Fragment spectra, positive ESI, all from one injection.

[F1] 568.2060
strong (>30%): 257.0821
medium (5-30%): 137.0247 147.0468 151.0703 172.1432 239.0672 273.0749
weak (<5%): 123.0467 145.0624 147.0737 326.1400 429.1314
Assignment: C26H34NO13+; most likely C26H30O13 as [M+NH4]+. No structure assigned. Confidence 0.80. Retention 129 s.
Assigned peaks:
- m/z 137.0247 C7H5O3+
- m/z 257.0821 C15H13O4+
- m/z 273.0749 C15H13O5+
- m/z 326.1400 C19H20NO4+
Chance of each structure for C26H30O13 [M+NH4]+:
- 0.15 Neoliquiritin 2''-apioside, O=C1CC(c2ccc(O)cc2)Oc2cc(OC3OC(CO)C(O)C(O)C3OC3OCC(O)(CO)C3O)ccc21
- 0.13 Liguiritigenin-7-O-apiosyl-4'-O-glucoside, O=C1CC(c2ccc(OC3OC(CO)C(O)C(O)C3O)cc2)Oc2cc(OC3OCC(O)(CO)C3O)ccc21
- 0.11 Liquiritin apioside, O=C1CC(c2ccc(OC3OC(CO)C(O)C(O)C3OC3OCC(O)(CO)C3O)cc2)Oc2cc(O)ccc21
- 0.61 something else

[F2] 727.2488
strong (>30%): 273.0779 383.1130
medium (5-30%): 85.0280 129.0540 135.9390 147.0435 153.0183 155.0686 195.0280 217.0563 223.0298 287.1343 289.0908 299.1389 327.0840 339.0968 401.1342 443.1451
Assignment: C33H43O18+; most likely C33H42O18 as [M+H]+. No structure assigned. Confidence 0.74. Retention 134 s.
Assigned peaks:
- m/z 85.0280 C4H5O2+
- m/z 129.0540 C6H9O3+
- m/z 147.0435 C9H7O2+
- m/z 153.0183 C7H5O4+
- m/z 155.0686 C8H11O3+
- m/z 195.0280 C9H7O5+
- m/z 217.0563 C5H13O9+
- m/z 273.0779 C15H13O5+
- m/z 287.1343 C10H23O9+
- m/z 289.0908 C12H17O8+
- m/z 383.1130 C21H19O7+
Chance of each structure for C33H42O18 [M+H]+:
- 0.30 Naringin 6''-rhamnoside, CC1OC(OCC2OC(Oc3cc(O)c4c(c3)OC(c3ccc(O)cc3)CC4=O)C(OC3OC(C)C(O)C(O)C3O)C(O)C2O)C(O)C(O)C1O
- 0.70 something else

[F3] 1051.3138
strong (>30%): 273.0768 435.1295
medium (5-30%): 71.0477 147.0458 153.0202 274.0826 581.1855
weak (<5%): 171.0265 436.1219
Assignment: Best ion formula, uncertain: C44H59O29+. Confidence 0.67. Retention 140 s.
Assigned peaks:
- m/z 71.0477 C4H7O+
- m/z 147.0458 C9H7O2+
- m/z 273.0768 C15H13O5+
Chance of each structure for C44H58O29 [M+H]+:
- 0.06 CC1OC(OC2C(Oc3cc(O)c4c(c3)OC(c3ccc(O)cc3)CC4=O)OC(COC3OCC(O)C(O)C3O)C(O)C2O)C(OC2OC(CO)C(OC3OC(C(=O)O)C(O)C(O)C3O)C(O)C2O)C(O)C1O (in silico)
- 0.05 CC1OC(OC2C(Oc3cc(O)c4c(c3)OC(c3ccc(OC5OC(C(=O)O)C(O)C(O)C5O)cc3)CC4=O)OC(COC3OCC(O)C(O)C3O)C(O)C2O)C(OC2OC(CO)C(O)C(O)C2O)C(O)C1O (in silico)
- 0.89 something else

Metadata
Acquired on: Maxis II HD Bruker q-TOF
Sample: material: 2-phenylchromen-4-one; run type: standard
Dataset: NIH NGC Natural Products 2406 Standards analyzed by untargeted LC-MS/MS in positive ionization mode - part 1
Tags: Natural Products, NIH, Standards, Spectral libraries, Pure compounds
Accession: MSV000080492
